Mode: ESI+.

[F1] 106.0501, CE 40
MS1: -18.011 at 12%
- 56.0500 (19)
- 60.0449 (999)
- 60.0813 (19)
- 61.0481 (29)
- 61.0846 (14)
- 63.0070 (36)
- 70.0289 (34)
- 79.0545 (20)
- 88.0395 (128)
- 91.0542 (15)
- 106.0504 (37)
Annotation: Assigned ions: 88.0395 C3H6NO2+, 60.0449 C2H6NO+. Tentatively SERINE, NC(CO)C(=O)O (C3H7NO3, [M+H]+). Likely class: Carboxylic acids and derivatives. Retention time: 0.6 min.
Possible structures for C3H7NO3 [M+H]+ (probability): SERINE, NC(CO)C(=O)O, p=0.51; [(1S)-1-carboxyethyl]-oxidoazanium, CC([NH2+][O-])C(=O)O, p=0.05; something else, p=0.44

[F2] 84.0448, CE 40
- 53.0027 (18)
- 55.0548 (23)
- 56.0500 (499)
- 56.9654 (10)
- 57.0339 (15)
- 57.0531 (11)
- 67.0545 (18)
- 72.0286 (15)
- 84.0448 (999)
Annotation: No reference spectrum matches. No confident formula. Losses from the precursor: CO to 56.0500. Small ions: 56.0500 C3H6N+. The spectrum may be mixed. Retention time: 0.6 min.

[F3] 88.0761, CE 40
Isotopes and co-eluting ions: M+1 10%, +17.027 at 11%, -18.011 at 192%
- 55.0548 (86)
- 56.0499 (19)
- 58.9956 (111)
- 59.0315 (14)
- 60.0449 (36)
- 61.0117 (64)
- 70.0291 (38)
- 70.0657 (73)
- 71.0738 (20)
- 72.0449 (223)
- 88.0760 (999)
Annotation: C4H10NO+; most likely C4H9NO as [M+H]+. No structure assigned. Retention time: 0.6 min.
Possible structures for C4H9NO [M+H]+ (probability): Dimethylacetamide, CC(=O)N(C)C, p=0.23; Isobutyramide, CC(C)C(N)=O, p=0.15; butanal oxime, CCCC=NO, p=0.13; Butyramide, CCCC(N)=O, p=0.13; 3,3-dimethyloxiran-2-amine, CC1(C)OC1N, p=0.05; something else, p=0.31

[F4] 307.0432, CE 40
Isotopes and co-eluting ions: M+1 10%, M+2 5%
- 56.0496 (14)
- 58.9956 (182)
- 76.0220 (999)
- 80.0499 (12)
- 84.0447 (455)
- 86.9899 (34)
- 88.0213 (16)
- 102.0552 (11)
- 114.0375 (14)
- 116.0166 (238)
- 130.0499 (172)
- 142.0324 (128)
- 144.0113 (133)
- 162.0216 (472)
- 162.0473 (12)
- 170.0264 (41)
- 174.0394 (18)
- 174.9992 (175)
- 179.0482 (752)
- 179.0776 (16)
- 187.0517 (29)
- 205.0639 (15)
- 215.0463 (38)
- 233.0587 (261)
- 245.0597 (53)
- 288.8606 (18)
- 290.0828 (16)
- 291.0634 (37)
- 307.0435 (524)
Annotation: The ion is C10H12KN4O5+. Another ion of the same compound would help confirm this. Some main peaks are unassigned, so the spectrum may be mixed. Retention time: 0.6 min.

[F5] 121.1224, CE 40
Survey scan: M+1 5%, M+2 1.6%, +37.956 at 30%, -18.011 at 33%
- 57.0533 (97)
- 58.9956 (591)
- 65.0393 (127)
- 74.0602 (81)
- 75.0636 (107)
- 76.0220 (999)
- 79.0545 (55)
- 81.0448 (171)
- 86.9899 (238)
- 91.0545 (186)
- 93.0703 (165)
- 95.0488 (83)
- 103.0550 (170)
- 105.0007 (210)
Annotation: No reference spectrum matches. No confident formula. Retention time: 0.6 min.

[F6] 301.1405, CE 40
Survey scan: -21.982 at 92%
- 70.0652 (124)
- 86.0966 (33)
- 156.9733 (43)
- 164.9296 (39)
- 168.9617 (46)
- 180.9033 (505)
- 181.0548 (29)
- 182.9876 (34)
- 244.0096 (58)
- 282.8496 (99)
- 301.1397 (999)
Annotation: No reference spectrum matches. No confident formula. Small ions: 86.0966 C5H12N+, 70.0652 C4H8N+. Possible markers: 70.0652 (proline immonium). Retention time: 0.6 min.

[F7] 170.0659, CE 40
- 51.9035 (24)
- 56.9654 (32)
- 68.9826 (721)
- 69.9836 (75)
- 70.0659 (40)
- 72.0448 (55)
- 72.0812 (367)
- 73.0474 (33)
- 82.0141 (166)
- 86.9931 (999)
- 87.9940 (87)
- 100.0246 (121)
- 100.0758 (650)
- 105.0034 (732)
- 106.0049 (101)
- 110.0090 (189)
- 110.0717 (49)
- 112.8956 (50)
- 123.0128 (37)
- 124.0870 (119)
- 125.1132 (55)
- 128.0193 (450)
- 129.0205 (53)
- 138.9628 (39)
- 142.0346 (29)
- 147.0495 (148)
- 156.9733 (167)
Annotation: Reads as magnesium adduct ion (MgC6H12NO3+). The spectrum may be mixed. Retention time: 0.6 min.

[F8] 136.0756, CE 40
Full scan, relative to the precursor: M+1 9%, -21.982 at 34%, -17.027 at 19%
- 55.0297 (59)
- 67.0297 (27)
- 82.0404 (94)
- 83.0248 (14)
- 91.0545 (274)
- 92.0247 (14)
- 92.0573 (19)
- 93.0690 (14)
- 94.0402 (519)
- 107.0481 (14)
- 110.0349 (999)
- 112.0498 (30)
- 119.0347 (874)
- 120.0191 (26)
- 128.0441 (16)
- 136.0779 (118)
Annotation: The ion is C8H10NO+. This scan alone may not settle the call. Some main peaks are unassigned, so the spectrum may be mixed. Retention time: 0.6 min.

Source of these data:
Sample origin: Homo sapiens
MS platform: Thermo Orbitrap Exploris 120
Material: whole blood
Method: positive ion mode, C18
Sample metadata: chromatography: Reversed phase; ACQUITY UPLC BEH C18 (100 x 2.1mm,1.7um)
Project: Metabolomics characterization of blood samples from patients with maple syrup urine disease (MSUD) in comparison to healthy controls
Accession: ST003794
